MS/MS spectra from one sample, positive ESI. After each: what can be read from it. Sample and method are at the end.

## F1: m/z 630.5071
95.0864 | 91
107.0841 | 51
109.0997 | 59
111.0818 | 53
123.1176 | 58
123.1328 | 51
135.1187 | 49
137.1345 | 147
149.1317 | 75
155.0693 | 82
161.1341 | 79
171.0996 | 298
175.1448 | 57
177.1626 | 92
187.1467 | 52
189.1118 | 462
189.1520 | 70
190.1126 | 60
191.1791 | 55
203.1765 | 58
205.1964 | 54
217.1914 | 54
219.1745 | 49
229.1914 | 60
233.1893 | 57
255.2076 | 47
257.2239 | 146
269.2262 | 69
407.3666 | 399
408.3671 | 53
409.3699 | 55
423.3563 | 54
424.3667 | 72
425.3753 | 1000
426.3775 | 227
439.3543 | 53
Tentative composition C39H68NO5+. It comes off at 15.0 min.
Peaks: 95.0864 = C7H11+ | 107.0841 = C8H11+ | 109.0997 = C8H13+ | 111.0818 = C7H11O+ | 155.0693 = C8H11O3+ | 171.0996 = C9H15O3+ | 177.1626 = C13H21+ | 187.1467 = C14H19+ | 189.1118 = C9H17O4+ | 205.1964 = C15H25+ | 219.1745 = C15H23O+ | 233.1893 = C16H25O+ | 255.2076 = C19H27+ | 257.2239 = C19H29+ | 269.2262 = C20H29+ | 407.3666 = C30H47+ | 423.3563 = C30H47O+ | 425.3753 = C30H49O+ | 439.3543 = C30H47O2+

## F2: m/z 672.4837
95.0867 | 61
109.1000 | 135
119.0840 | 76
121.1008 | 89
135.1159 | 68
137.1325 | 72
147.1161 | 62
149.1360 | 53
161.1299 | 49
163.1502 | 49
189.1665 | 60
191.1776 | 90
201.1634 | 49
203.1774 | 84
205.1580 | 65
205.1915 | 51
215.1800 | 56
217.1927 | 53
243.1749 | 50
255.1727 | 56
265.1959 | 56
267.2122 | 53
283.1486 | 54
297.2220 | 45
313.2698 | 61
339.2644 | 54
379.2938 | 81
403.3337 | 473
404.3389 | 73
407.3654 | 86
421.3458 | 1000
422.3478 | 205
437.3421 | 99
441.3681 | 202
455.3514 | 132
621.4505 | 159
Tentative composition C40H66NO7+. It comes off at 15.0 min.
Peaks: 95.0867 = C7H11+ | 109.1000 = C8H13+ | 119.0840 = C9H11+ | 137.1325 = C10H17+ | 147.1161 = C11H15+ | 201.1634 = C15H21+ | 205.1580 = C14H21O+ | 215.1800 = C16H23+ | 217.1927 = C16H25+ | 243.1749 = C17H23O+ | 255.1727 = C18H23O+ | 265.1959 = C20H25+ | 267.2122 = C20H27+ | 283.1486 = C22H19+ | 297.2220 = C21H29O+ | 313.2698 = C19H37O3+ | 339.2644 = C24H35O+ | 403.3337 = C30H43+ | 407.3654 = C30H47+ | 421.3458 = C30H45O+ | 441.3681 = C30H49O2+ | 455.3514 = C30H47O3+
Chance of each structure for C40H62O7 [M+NH4]+: CC=C(C)C(=O)OC1C(OC(=O)C(C)=CC)C2(CO)C(O)CC3(C)C(=CCC4C5(C)CCC(O)C(C)(C)C5CCC43C)C2CC1(C)C 15% | something else 85%

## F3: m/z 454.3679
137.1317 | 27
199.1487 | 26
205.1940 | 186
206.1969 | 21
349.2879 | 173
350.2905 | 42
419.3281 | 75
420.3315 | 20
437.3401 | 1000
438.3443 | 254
Tentative composition C30H48NO2+. This ion alone may not settle the call. It comes off at 15.0 min.
Peaks: 205.1940 = C15H25+ | 349.2879 = C26H37+ | 419.3281 = C30H43O+ (H2O + NH3 lost) | 437.3401 = C30H45O2+ (NH3 lost)

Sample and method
Source given for the study: eudicotyledons
MS platform: Maxis II q-TOF
Preparation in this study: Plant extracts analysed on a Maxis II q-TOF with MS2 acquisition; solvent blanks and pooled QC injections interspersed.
Study: Various plant parts
Keywords: Euphorbia, LC-MS
Repository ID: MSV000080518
